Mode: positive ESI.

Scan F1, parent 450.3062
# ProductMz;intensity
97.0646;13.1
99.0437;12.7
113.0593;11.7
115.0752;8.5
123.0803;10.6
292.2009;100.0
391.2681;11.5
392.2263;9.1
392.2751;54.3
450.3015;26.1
By mass alone: 123.0803 C8H11O+, 115.0752 C6H11O2+. No confident formula. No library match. Elutes at 5.9 min.

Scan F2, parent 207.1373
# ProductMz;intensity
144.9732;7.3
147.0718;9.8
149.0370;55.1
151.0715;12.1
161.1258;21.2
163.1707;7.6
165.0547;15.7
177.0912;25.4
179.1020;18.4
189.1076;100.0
Ion formula C13H19O2+; adduct and structure open. A better scan would help confirm this. Some main peaks are unassigned, so the spectrum may be mixed. Elutes at 5.8 min.

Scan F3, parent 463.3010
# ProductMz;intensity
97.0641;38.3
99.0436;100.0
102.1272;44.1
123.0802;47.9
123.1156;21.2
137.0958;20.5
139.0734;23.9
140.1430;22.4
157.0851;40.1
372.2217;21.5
By mass alone: 140.1430 C9H18N+, 137.0958 C9H13O+, 123.1156 C9H15+, 102.1272 C6H16N+. No confident formula. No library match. Elutes at 6.1 min.

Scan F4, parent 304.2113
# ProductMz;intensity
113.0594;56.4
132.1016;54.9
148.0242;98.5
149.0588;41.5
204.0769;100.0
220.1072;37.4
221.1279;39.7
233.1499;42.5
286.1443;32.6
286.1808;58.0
No confident formula. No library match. Elutes at 5.7 min.

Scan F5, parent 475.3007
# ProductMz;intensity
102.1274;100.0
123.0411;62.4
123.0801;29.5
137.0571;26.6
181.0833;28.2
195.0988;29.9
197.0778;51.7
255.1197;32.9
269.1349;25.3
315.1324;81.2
By mass alone: 102.1274 C6H16N+. No confident formula. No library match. Elutes at 6.0 min.

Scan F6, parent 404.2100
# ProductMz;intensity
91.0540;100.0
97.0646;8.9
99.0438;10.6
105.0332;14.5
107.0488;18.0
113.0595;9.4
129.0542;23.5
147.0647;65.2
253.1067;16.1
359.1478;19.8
By mass alone: 97.0646 C6H9O+, 91.0540 C7H7+. Commonly read as 91.0540 (benzyl or tropylium), though other structures fit. No confident formula. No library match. Elutes at 6.0 min.

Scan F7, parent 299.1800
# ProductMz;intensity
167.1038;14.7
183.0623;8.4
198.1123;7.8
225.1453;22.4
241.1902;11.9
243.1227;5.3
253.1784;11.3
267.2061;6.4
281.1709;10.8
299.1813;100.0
Losses from the precursor: H2O to 281.1709. No confident formula. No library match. Elutes at 5.8 min.

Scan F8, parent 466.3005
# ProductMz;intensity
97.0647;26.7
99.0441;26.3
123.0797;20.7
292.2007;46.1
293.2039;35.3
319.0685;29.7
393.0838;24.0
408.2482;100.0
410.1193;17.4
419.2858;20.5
By mass alone: 99.0441 C5H7O2+, 97.0647 C6H9O+. No confident formula. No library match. Elutes at 6.1 min.

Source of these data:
Organism: Homo sapiens
Instrument: LTQ Orbitrap Velos
Sample: time: 0 h; treatment: mock infection (control); method: lipidomics LC-MS/MS, HSST3 column, positive mode; material: primary lung fibroblasts
Data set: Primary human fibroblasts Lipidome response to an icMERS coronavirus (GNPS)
